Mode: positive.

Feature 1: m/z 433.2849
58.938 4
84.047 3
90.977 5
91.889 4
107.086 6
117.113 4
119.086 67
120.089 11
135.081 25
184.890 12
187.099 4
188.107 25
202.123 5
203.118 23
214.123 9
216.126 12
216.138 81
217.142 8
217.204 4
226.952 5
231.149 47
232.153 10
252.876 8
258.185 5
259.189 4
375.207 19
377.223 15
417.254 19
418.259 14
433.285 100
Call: [M+H]+ of C28H36N2O2, probably CCOc1ccc2c(c1)C(C)=CC(C)(C)N2c1cc(OCC)cc2c1NC(C)(C)C=C2C. Confidence 0.75. It comes off at 7.1 min.
Annotated peaks: 433.285 C28H37N2O2+ (precursor); 417.254 C27H33N2O2+ loss of CH4; 377.223 C24H29N2O2+ loss of C4H8; 375.207 C24H27N2O2+ loss of C4H10; 258.185 C17H24NO+; 231.149 C14H19N2O+; 216.138 C14H18NO+; 216.126 C13H16N2O+•; 214.123 C14H16NO+; 203.118 C12H15N2O+; 202.123 C13H16NO+; 188.107 C12H14NO+; 135.081 C9H11O+; 119.086 C9H11+; 107.086 C8H11+
Structure candidates for C28H36N2O2 [M+H]+, most likely first: CCOc1ccc2c(c1)C(C)=CC(C)(C)N2c1cc(OCC)cc2c1NC(C)(C)C=C2C, p=75%; other, p=25%

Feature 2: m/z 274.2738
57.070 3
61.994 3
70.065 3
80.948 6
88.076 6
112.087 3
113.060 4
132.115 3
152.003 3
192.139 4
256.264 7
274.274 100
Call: Composition C16H36NO2+; not identified further. Confidence 1.00. It comes off at 7.2 min.
Annotated peaks: 274.274 C16H36NO2+ (precursor); 256.264 C16H34NO+ loss of H2O; 88.076 C4H10NO+; 70.065 C4H8N+; 57.070 C4H9+
Structure candidates, most likely first: Palmitic acid, CCCCCCCCCCCCCCCC(=O)O as [M+NH4]+, p=30%; Lauryldiethanolamine, CCCCCCCCCCCCN(CCO)CCO as [M+H]+, p=10%; Methyl pentadecanoate, CCCCCCCCCCCCCCC(=O)OC as [M+NH4]+, p=3%; other, p=57%

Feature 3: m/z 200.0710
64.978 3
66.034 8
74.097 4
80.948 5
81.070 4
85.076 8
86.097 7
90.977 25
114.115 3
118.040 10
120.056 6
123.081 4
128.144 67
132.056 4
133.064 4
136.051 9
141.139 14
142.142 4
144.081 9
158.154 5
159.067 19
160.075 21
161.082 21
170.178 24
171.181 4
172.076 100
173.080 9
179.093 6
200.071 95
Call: Ion formula probably C12H10NO2+. This spectrum alone may not be enough to confirm it. It comes off at 7.2 min.

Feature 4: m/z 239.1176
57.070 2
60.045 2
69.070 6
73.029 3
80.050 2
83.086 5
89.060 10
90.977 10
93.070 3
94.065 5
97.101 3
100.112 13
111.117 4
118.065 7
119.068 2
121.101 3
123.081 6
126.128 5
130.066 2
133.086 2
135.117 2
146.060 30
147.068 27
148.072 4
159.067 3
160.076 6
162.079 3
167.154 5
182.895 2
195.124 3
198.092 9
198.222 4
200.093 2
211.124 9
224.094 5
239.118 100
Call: Likely formula C15H14N2O ([M+H]+, ion C15H15N2O+). This scan alone may not settle the call. Confidence 0.80. It comes off at 7.2 min.
Annotated peaks: 239.118 C15H15N2O+ (precursor); 224.094 C14H12N2O+•; 211.124 C14H15N2+ loss of CO; 198.092 C13H12NO+ loss of C2H3N; 162.079 C9H10N2O+•; 160.076 C10H10NO+ loss of C5H5N; 147.068 C9H9NO+•; 146.060 C9H8NO+ loss of C6H7N; 130.066 C9H8N+; 123.081 C8H11O+; 118.065 C8H8N+; 94.065 C6H8N+; 93.070 C7H9+; 80.050 C5H6N+; 69.070 C5H9+; 60.045 C2H6NO+; 57.070 C4H9+
Structure candidates for C15H14N2O [M+H]+, most likely first: 1-methyl-3-(pyridin-4-ylmethyl)-3H-indol-2-one, CN1C(=O)C(Cc2ccncc2)c2ccccc21, p=8%; 1-methyl-3-(pyridin-3-ylmethyl)-3H-indol-2-one, CN1C(=O)C(Cc2cccnc2)c2ccccc21, p=3%; other, p=89%

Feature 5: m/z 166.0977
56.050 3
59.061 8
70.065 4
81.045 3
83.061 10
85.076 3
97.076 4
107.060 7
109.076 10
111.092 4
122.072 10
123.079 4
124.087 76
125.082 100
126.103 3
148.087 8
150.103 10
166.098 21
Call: Composition C8H12N3O+; not identified further. This scan alone may not settle the call. It comes off at 7.3 min.

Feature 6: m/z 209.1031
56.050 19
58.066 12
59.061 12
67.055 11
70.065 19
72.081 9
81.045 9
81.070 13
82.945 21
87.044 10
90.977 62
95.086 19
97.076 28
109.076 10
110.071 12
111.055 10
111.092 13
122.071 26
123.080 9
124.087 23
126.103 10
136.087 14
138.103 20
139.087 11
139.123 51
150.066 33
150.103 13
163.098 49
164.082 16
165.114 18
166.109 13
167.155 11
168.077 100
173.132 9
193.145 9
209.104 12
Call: Ion formula probably C9H13N4O2+. Confidence 0.64. It comes off at 7.3 min.
Annotated peaks: 209.104 C9H13N4O2+ (precursor); 168.077 C7H10N3O2+ loss of C2H3N; 165.114 C8H13N4+ loss of CO2; 164.082 C8H10N3O+ loss of CH3NO; 163.098 C8H11N4+ loss of CH2O2; 150.103 C8H12N3+ loss of CHNO2; 150.066 C7H8N3O+ loss of C2H5NO; 139.087 C7H11N2O+ loss of C2H2N2O; 138.103 C7H12N3+ loss of C2HNO2; 136.087 C7H10N3+ loss of C2H3NO2; 126.103 C6H12N3+ loss of C3HNO2; 124.087 C6H10N3+ loss of C3H3NO2; 122.071 C6H8N3+ loss of C3H5NO2; 111.092 C6H11N2+ loss of C3H2N2O2; 111.055 C5H7N2O+ loss of C4H6N2O; 110.071 C5H8N3+ loss of C4H5NO2; 109.076 C6H9N2+; 97.076 C5H9N2+; 95.086 C7H11+; 87.044 C4H7O2+; 81.070 C6H9+; 81.045 C4H5N2+; 72.081 C4H10N+; 70.065 C4H8N+; 67.055 C5H7+; 59.061 C2H7N2+; 58.066 C3H8N+; 56.050 C3H6N+

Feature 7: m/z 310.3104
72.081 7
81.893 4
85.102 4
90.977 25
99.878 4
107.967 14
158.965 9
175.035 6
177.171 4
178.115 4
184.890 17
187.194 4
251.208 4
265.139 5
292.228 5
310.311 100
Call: Ion formula probably C20H40NO+. This scan alone may not settle the call. It comes off at 7.4 min.

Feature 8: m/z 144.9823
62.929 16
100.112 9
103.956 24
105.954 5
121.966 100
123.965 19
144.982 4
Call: Likely inorganic or metal-containing ion. Confidence 0.80. It comes off at 7.4 min.

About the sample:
Organism or sample type: Mus musculus
Acquired on: Q Exactive
This injection: material: feces; treatment: mono-colonized with Fusicatenibacter saccharivorans
Study: Mono-Colonized GF Reporter Mice
Keywords: Germ-free, Mouse
Repository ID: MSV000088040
